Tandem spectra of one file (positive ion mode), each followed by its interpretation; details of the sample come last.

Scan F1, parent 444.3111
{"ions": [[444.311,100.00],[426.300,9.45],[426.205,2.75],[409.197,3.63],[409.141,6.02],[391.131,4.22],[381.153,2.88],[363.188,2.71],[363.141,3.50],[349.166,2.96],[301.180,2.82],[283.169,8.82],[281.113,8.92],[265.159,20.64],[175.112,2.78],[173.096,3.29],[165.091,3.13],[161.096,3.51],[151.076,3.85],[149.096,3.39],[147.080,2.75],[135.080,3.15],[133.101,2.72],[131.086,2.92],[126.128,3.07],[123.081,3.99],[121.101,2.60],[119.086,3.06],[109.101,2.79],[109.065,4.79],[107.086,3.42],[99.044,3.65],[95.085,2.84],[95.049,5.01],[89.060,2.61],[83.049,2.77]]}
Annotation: Neutral losses: H2O to 426.300. Likely formula C27H41NO4 ([M+H]+, ion C27H42NO4+). This scan alone may not settle the call. Observed at 5.7 min.

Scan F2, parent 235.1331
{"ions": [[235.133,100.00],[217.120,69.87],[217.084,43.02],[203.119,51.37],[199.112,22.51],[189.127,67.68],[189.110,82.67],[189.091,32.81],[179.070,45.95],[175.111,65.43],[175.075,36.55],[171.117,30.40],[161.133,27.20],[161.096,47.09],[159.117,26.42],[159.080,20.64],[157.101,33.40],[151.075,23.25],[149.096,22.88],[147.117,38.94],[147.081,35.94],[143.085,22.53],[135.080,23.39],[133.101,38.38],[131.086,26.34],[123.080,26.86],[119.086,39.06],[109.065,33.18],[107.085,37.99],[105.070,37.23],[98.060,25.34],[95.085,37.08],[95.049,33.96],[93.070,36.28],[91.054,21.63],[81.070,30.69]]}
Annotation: Neutral losses: CH2O2 to 189.127, C2H6O to 189.091, C4H8 to 179.070, C2H4O2 to 175.111. Assigned ions: 189.127 C13H17O+, 179.070 C10H11O3+, 175.111 C12H15O+, 161.096 C11H13O+. Ion formula C14H19O3+; adduct and structure open. Observed at 5.7 min.

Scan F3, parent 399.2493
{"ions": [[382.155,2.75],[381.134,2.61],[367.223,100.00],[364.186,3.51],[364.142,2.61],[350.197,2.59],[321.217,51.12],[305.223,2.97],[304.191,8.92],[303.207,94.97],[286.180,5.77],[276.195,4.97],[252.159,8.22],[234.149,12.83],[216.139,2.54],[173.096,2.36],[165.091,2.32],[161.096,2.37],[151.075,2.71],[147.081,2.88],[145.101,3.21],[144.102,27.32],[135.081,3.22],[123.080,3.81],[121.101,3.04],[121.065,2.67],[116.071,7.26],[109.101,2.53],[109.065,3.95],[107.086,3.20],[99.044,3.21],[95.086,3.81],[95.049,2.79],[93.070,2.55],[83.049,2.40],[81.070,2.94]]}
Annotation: Neutral losses: CH4O to 367.223. Fragment formulas: 367.223 C19H31N2O5+, 321.217 C18H29N2O3+, 304.191 C18H26NO3+, 303.207 C18H27N2O2+, 234.149 C14H20NO2+, 144.102 C7H14NO2+. Ion formula probably C20H35N2O6+. Observed at 5.7 min.

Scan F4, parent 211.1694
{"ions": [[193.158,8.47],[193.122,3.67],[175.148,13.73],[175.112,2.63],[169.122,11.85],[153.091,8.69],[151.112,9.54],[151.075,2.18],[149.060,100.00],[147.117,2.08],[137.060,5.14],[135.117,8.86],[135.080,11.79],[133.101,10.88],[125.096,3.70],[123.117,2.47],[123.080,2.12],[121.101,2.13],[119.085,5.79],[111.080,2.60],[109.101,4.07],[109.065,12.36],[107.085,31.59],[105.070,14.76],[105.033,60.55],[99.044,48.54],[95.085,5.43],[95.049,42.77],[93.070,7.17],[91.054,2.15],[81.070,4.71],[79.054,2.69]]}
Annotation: Neutral losses: 2 H2O to 175.148, C3H6 to 169.122. Assigned ions: 107.085 C8H11+, 105.070 C8H9+, 99.044 C5H7O2+, 95.049 C6H7O+. Likely formula C13H22O2 ([M+H]+, ion C13H23O2+). Observed at 5.8 min.

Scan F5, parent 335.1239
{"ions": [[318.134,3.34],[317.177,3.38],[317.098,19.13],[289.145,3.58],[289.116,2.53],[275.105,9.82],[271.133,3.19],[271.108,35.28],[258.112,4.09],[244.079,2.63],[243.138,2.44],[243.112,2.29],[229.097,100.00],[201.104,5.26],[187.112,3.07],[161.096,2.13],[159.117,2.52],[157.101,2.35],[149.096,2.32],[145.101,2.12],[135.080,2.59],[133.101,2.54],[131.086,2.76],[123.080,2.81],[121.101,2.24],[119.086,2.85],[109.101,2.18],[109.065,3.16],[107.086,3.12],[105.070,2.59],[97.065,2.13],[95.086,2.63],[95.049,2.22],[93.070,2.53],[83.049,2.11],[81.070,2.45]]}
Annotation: Neutral losses: CH2O2 + H2O to 271.108. Candidate ion formulas, none certain: C16H19N2O6+ (64% of fragment height). The first would be C16H18N2O6 as [M+H]+. Assuming C16H19N2O6+: fragment formulas: 271.108 C15H15N2O3+, 229.097 C13H13N2O2+. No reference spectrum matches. Observed at 5.8 min.

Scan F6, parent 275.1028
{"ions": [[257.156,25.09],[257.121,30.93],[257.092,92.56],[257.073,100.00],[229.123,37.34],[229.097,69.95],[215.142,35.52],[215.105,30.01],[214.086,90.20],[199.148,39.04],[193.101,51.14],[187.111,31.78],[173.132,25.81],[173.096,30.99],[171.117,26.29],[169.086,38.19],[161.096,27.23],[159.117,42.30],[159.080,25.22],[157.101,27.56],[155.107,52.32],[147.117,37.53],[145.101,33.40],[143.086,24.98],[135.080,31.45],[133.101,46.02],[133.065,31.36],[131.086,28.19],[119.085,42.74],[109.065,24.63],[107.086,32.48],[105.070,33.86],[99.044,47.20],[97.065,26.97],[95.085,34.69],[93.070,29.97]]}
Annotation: Neutral losses: H2O to 257.092, CH2O2 to 229.097. Likely formula C14H14N2O4 ([M+H]+, ion C14H15N2O4+). This scan alone may not settle the call. Observed at 5.8 min.

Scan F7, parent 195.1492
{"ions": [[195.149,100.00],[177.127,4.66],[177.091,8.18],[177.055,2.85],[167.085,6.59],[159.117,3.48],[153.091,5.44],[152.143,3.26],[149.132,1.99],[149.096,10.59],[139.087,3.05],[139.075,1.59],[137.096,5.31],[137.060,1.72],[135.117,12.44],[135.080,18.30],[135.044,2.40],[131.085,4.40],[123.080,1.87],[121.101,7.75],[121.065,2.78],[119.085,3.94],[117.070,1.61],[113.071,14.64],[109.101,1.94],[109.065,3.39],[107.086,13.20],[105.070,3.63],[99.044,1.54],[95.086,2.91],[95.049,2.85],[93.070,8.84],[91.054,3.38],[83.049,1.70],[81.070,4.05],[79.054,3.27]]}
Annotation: Neutral losses: HNCO to 152.143, C4H8 to 139.087. Ion formula probably C11H19N2O+. Observed at 5.8 min.

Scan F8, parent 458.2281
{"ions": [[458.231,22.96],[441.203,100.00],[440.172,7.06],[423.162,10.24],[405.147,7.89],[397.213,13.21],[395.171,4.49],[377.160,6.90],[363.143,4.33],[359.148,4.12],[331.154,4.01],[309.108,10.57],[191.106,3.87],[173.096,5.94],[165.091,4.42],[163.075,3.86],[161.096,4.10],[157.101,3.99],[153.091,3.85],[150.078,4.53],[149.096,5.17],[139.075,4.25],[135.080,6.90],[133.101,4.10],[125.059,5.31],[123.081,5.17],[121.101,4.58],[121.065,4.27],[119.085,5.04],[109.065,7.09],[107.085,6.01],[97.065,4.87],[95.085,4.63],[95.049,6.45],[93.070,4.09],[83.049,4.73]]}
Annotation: Ion formula probably C24H32N3O6+. Observed at 5.8 min.

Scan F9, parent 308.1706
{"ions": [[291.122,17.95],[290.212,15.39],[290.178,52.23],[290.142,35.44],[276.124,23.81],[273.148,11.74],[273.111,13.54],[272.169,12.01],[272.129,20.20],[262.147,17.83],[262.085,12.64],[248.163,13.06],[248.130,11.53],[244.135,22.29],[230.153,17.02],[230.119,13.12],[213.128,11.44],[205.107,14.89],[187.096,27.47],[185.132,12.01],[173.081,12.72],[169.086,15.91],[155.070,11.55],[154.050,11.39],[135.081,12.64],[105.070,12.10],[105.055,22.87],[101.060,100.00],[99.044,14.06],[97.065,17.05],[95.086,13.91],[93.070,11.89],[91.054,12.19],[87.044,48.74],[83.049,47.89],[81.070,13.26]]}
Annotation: Likely formula C13H22O7 ([M+NH4]+, ion C13H26NO7+). This scan alone may not settle the call. Observed at 5.8 min.
Structure candidates for C13H22O7 [M+NH4]+, most likely first: 0.11 COC(=O)CC(C)OC(=O)CC(C)OC(=O)CC(C)O | 0.04 3-[3-(4-hydroxybutanoyloxy)pentanoyloxy]butanoic acid, CCC(CC(=O)OC(C)CC(=O)O)OC(=O)CCCO | 0.85 none of these

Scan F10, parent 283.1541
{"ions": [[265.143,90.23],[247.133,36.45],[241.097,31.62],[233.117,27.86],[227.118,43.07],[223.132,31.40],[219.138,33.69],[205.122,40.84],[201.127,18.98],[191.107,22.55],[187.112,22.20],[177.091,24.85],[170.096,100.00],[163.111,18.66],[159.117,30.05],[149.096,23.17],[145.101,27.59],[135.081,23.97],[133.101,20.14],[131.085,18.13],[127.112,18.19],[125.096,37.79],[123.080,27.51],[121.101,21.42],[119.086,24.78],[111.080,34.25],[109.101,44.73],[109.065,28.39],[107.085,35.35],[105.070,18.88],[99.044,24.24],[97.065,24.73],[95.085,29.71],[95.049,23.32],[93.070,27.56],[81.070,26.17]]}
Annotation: Neutral losses: H2O to 265.143, 2 H2O to 247.133, C2H4O2 to 223.132, CH2O2 + H2O to 219.138. Small ions: 170.096 C12H12N+, 159.117 C12H15+, 125.096 C8H13O+, 111.080 C7H11O+, 109.101 C8H13+, 109.065 C7H9O+, 107.085 C8H11+, 95.085 C7H11+. No confident formula. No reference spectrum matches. Observed at 5.9 min.

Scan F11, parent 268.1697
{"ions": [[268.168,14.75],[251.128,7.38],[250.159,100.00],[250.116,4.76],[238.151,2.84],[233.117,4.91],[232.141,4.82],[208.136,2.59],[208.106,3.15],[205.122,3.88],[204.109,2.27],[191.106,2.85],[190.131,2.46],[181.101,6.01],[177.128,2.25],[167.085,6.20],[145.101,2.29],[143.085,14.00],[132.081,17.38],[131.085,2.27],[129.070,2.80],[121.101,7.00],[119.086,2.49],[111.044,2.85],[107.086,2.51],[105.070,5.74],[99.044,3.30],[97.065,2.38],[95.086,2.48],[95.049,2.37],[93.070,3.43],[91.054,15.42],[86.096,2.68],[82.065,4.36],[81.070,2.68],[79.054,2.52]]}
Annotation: Neutral losses: H2O to 250.159. Likely Azacyclonol, OC(c1ccccc1)(c1ccccc1)C1CCNCC1 or a close isomer (C18H21NO, [M+H]+). Observed at 5.9 min.
Structure candidates for C18H21NO [M+H]+, most likely first: 0.31 Azacyclonol, OC(c1ccccc1)(c1ccccc1)C1CCNCC1 | 0.69 none of these

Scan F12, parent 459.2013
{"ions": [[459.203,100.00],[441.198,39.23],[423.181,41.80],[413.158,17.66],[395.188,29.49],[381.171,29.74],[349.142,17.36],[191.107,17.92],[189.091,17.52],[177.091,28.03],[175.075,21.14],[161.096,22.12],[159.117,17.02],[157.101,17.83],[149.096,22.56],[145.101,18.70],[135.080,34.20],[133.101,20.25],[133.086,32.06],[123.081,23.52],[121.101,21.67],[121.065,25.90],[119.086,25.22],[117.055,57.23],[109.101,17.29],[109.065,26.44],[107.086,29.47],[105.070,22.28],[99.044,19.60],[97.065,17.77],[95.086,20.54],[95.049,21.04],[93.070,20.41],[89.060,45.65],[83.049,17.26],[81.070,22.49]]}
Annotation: Neutral losses: 2 H2O to 423.181. Assigned ions: 117.055 C5H9O3+, 89.060 C4H9O2+. Ion formula probably C25H31O8+. Observed at 5.9 min.

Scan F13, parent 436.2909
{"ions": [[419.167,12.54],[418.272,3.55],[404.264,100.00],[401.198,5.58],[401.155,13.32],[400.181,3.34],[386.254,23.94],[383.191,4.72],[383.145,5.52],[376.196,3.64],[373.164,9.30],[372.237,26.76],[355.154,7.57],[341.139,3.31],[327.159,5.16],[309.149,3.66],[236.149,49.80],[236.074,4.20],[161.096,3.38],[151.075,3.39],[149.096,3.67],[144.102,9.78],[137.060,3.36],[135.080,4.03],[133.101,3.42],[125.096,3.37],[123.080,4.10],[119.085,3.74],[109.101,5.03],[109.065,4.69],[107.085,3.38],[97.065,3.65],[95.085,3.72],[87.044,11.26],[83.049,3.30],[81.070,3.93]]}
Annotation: Neutral losses: CH4O to 404.264. Small ions: 144.102 C7H14NO2+, 109.101 C8H13+, 87.044 C4H7O2+. Candidate ion formulas, none certain: C21H42NO8+ (65% of fragment height). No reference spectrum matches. Observed at 5.9 min.

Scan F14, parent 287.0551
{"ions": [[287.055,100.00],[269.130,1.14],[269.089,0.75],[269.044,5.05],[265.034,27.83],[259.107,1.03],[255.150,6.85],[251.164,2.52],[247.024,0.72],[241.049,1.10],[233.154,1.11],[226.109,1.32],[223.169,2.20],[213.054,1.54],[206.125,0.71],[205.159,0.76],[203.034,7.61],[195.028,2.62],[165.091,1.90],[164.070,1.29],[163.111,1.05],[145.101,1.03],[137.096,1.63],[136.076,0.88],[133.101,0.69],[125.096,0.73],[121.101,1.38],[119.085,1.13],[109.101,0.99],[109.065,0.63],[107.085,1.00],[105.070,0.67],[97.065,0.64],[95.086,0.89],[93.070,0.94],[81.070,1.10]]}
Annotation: Neutral losses: H2O to 269.044. No confident formula. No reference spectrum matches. Observed at 5.9 min.

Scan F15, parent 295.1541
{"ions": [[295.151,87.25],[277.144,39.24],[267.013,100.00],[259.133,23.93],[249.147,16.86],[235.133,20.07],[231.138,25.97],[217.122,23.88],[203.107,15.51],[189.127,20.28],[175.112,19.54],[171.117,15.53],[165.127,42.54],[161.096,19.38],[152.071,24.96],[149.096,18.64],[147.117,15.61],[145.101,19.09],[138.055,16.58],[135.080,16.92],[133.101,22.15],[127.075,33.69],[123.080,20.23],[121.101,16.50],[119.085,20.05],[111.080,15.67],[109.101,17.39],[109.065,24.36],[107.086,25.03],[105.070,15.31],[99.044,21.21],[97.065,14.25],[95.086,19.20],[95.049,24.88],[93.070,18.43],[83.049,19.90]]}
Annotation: Neutral losses: H2O to 277.144, 2 H2O to 259.133, CH2O2 + H2O to 231.138, C6H10O5 to 133.101. Small ions: 165.127 C11H17O+, 133.101 C10H13+, 127.075 C7H11O2+, 123.080 C8H11O+, 109.065 C7H9O+, 107.086 C8H11+, 99.044 C5H7O2+, 95.049 C6H7O+. No confident formula. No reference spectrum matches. Observed at 5.9 min.

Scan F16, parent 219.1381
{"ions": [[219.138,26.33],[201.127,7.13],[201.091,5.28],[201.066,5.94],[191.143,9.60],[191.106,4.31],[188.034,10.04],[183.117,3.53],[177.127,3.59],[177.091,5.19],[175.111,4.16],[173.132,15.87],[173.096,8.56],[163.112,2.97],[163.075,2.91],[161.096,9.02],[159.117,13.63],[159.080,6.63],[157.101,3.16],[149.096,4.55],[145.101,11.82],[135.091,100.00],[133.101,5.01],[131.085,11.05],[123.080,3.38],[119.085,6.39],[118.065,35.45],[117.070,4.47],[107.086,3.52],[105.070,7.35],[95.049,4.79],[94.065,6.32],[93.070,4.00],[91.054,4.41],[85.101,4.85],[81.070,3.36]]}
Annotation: Neutral losses: CH2O2 to 173.132, C2H4O2 to 159.117. Ion formula C14H19O2+; adduct and structure open. Observed at 6.0 min.

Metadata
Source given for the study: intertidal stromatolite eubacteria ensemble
MS platform: Q Exactive
Material: pool water (dissolved organic matter)
Method: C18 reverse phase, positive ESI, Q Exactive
Extract: methanol (100%)
Site: S10
Setting: stromatolite barrage pool
Project: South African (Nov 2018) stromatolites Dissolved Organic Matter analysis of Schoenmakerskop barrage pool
